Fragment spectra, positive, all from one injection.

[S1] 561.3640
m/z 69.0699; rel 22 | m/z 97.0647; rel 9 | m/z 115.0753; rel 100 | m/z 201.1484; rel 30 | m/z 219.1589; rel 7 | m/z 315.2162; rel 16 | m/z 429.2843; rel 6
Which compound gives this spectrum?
Formula candidates: C30H49N4O6+ (88% of fragment height); C29H53O10+ (86% of fragment height). Fragments with one fitting formula: 115.0753 C6H11O2+, 97.0647 C6H9O+, 69.0699 C5H9+. Observed at 6.0 min.

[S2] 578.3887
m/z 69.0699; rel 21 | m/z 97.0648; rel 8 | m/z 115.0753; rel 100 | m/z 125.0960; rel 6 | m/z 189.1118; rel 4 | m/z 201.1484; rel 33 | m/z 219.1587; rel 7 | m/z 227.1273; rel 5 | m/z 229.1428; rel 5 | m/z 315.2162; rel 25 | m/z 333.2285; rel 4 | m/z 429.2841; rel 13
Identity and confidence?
Tentative composition C29H56NO10+. Observed at 6.0 min.
Annotated peaks: 429.2841 C23H41O7+ | 315.2162 C17H31O5+ | 229.1428 C12H21O4+ | 227.1273 C12H19O4+ | 219.1587 C11H23O4+ | 201.1484 C11H21O3+ | 189.1118 C9H17O4+ | 125.0960 C8H13O+ | 115.0753 C6H11O2+ | 97.0648 C6H9O+ | 69.0699 C5H9+

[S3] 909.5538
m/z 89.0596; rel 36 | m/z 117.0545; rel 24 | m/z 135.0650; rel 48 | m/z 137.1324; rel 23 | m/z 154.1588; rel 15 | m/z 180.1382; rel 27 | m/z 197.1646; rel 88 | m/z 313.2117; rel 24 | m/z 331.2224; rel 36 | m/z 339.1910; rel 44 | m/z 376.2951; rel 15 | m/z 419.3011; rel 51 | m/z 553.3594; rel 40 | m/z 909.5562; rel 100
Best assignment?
Fragments with one fitting formula: 154.1588 C10H20N+, 137.1324 C10H17+, 135.0650 C5H11O4+, 117.0545 C5H9O3+, 89.0596 C4H9O2+. Often a marker: 89.0596 (polyethylene glycol unit); isomers are possible. Observed at 6.1 min.

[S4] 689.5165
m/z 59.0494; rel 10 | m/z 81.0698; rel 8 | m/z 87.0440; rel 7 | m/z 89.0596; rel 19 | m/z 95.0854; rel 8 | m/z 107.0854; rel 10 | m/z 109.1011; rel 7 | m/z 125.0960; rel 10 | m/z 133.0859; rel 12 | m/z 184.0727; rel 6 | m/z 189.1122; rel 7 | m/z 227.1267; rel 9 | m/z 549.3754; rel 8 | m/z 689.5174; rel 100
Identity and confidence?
Fragments with one fitting formula: 133.0859 C6H13O3+, 125.0960 C8H13O+, 109.1011 C8H13+, 107.0854 C8H11+, 95.0854 C7H11+, 89.0596 C4H9O2+, 87.0440 C4H7O2+, 81.0698 C6H9+, 59.0494 C3H7O+. Often a marker: 133.0859 (polyethylene glycol unit), 89.0596 (polyethylene glycol unit); isomers are possible. Observed at 6.4 min.

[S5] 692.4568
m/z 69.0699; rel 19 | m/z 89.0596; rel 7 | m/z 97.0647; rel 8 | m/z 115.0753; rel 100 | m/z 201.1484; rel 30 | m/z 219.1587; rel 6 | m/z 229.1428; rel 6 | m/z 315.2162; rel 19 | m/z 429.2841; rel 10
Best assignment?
Tentative composition C35H66NO12+. Observed at 6.6 min.
Annotated peaks: 429.2841 C23H41O7+ | 315.2162 C17H31O5+ | 229.1428 C12H21O4+ | 219.1587 C11H23O4+ | 201.1484 C11H21O3+ | 115.0753 C6H11O2+ | 97.0647 C6H9O+ | 89.0596 C4H9O2+ | 69.0699 C5H9+

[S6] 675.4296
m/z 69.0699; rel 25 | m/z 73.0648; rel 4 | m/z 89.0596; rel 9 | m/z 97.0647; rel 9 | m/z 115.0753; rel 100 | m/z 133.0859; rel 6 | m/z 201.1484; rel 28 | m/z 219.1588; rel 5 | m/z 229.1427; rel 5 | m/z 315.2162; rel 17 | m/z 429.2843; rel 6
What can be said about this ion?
Formula candidates: C35H63O12+ (97% of fragment height). The first would be C35H62O12 as [M+H]+. If C35H63O12+: fragment formulas: 429.2843 C23H41O7+, 315.2162 C17H31O5+, 229.1427 C12H21O4+, 219.1588 C11H23O4+, 201.1484 C11H21O3+, 133.0859 C6H13O3+, 115.0753 C6H11O2+, 97.0647 C6H9O+, 89.0596 C4H9O2+, 73.0648 C4H9O+, 69.0699 C5H9+. Observed at 6.6 min.

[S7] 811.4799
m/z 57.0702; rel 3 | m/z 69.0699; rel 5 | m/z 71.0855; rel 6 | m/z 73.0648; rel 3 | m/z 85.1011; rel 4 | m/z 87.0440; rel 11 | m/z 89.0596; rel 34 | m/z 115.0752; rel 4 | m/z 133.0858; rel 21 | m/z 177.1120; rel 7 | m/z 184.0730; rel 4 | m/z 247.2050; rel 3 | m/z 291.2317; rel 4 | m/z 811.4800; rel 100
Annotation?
Fragments with one fitting formula: 133.0858 C6H13O3+, 115.0752 C6H11O2+, 89.0596 C4H9O2+, 87.0440 C4H7O2+, 85.1011 C6H13+, 73.0648 C4H9O+, 71.0855 C5H11+, 69.0699 C5H9+, 57.0702 C4H9+. Often a marker: 133.0858 (polyethylene glycol unit), 89.0596 (polyethylene glycol unit); isomers are possible. Observed at 7.0 min.

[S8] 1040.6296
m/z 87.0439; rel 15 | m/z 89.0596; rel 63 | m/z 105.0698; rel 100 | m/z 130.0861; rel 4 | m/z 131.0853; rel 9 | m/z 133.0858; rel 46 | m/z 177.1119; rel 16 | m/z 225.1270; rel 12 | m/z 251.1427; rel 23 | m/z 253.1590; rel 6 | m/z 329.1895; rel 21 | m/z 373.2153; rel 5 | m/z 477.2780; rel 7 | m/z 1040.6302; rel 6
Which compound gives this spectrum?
Fragments with one fitting formula: 133.0858 C6H13O3+, 131.0853 C10H11+, 105.0698 C8H9+, 89.0596 C4H9O2+, 87.0439 C4H7O2+. Often a marker: 133.0858 (polyethylene glycol unit), 89.0596 (polyethylene glycol unit); isomers are possible. Observed at 7.5 min.

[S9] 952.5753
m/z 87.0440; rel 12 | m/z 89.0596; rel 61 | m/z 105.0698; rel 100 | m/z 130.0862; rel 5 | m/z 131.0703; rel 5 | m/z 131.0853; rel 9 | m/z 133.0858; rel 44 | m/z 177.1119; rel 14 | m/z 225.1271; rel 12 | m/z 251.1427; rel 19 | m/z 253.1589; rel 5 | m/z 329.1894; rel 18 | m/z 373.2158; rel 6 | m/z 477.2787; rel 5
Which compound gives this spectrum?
Fragments with one fitting formula: 133.0858 C6H13O3+, 131.0853 C10H11+, 105.0698 C8H9+, 89.0596 C4H9O2+, 87.0440 C4H7O2+. Often a marker: 133.0858 (polyethylene glycol unit), 89.0596 (polyethylene glycol unit); isomers are possible. Observed at 7.5 min.

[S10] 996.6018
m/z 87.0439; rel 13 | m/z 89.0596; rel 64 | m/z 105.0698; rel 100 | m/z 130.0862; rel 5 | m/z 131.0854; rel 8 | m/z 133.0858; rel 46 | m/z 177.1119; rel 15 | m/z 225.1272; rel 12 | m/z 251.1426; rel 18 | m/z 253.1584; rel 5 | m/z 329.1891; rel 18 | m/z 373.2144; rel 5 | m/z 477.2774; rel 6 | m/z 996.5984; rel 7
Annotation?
Fragments with one fitting formula: 133.0858 C6H13O3+, 131.0854 C10H11+, 105.0698 C8H9+, 89.0596 C4H9O2+, 87.0439 C4H7O2+. Often a marker: 133.0858 (polyethylene glycol unit), 89.0596 (polyethylene glycol unit); isomers are possible. Observed at 7.5 min.

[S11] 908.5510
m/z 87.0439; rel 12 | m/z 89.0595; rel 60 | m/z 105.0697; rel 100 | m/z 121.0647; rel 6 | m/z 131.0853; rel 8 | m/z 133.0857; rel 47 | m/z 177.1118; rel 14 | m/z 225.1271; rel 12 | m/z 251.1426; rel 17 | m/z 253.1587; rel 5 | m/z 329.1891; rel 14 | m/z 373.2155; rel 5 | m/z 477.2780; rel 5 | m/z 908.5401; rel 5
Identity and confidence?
Fragments with one fitting formula: 133.0857 C6H13O3+, 131.0853 C10H11+, 121.0647 C8H9O+, 105.0697 C8H9+, 89.0595 C4H9O2+, 87.0439 C4H7O2+. Often a marker: 133.0857 (polyethylene glycol unit), 89.0595 (polyethylene glycol unit); isomers are possible. Observed at 7.6 min.

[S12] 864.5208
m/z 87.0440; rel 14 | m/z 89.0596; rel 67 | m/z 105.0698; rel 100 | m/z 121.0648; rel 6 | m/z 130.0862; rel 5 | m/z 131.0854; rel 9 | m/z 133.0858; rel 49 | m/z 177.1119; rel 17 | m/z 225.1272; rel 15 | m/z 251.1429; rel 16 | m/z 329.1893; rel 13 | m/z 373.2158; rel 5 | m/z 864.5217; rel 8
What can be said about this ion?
Fragments with one fitting formula: 133.0858 C6H13O3+, 131.0854 C10H11+, 121.0648 C8H9O+, 105.0698 C8H9+, 89.0596 C4H9O2+, 87.0440 C4H7O2+. Often a marker: 133.0858 (polyethylene glycol unit), 89.0596 (polyethylene glycol unit); isomers are possible. Observed at 7.6 min.

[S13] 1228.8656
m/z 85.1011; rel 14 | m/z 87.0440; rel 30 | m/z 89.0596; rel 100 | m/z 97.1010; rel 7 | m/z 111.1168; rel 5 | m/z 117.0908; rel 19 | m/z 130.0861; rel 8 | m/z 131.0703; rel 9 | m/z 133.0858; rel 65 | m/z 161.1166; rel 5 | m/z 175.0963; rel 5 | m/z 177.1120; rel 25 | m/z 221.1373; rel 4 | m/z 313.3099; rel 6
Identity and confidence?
Ion C60H126NO23+, likely [M+NH4]+ of C60H122O23; structure open. Observed at 8.4 min.
Annotated peaks: 313.3099 C20H41O2+ | 221.1373 C10H21O5+ | 177.1120 C8H17O4+ | 175.0963 C8H15O4+ | 161.1166 C8H17O3+ | 133.0858 C6H13O3+ | 131.0703 C6H11O3+ | 117.0908 C6H13O2+ | 111.1168 C8H15+ | 97.1010 C7H13+ | 89.0596 C4H9O2+ | 87.0440 C4H7O2+ | 85.1011 C6H13+
Possible structures for C60H122O23 [M+NH4]+ (probability): 0.34 CCCCCCCCCCCCCCCCOCCOCCOCCOCCOCCOCCOCCOCCOCCOCCOCCOCCOCCOCCOCCOCCOCCOCCOCCOCCOCCOCCO | 0.03 CCCCCCCCCCCCCCC(C)OCCOCCOCCOCCOCCOCCOCCOCCOCCOCCOCCOCCOCCOCCOCCOCCOCCOCCOCCOCCOCCOCCO (in silico) | 0.63 not listed

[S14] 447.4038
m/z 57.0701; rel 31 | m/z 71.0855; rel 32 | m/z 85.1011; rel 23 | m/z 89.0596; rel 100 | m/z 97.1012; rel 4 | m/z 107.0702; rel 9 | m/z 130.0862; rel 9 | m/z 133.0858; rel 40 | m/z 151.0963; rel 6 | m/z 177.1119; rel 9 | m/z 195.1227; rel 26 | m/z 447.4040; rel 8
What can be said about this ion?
Tentatively 2-[2-[2-(2-octadecoxyethoxy)ethoxy]ethoxy]ethanol, CCCCCCCCCCCCCCCCCCOCCOCCOCCOCCO or a related isomer (C26H54O5, [M+H]+). Likely class: Organooxygen compounds. Observed at 9.5 min.
Annotated peaks: 447.4040 C26H55O5+ (precursor) | 195.1227 C8H19O5+ | 151.0963 C6H15O4+ | 107.0702 C4H11O3+ | 97.1012 C7H13+ | 85.1011 C6H13+ | 71.0855 C5H11+ | 57.0701 C4H9+
Possible structures for C26H54O5 [M+H]+ (probability): 0.53 2-[2-[2-(2-octadecoxyethoxy)ethoxy]ethoxy]ethanol, CCCCCCCCCCCCCCCCCCOCCOCCOCCOCCO | 0.47 not listed

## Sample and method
Source given for the study: built environment
Acquired on: Q Exactive
Setting: office building
Surface location: couch_Rarmrest
Method: C18 positive ESI Q Exactive Plus
Material: wood surface swab
Extract: 50% ethanol
Study: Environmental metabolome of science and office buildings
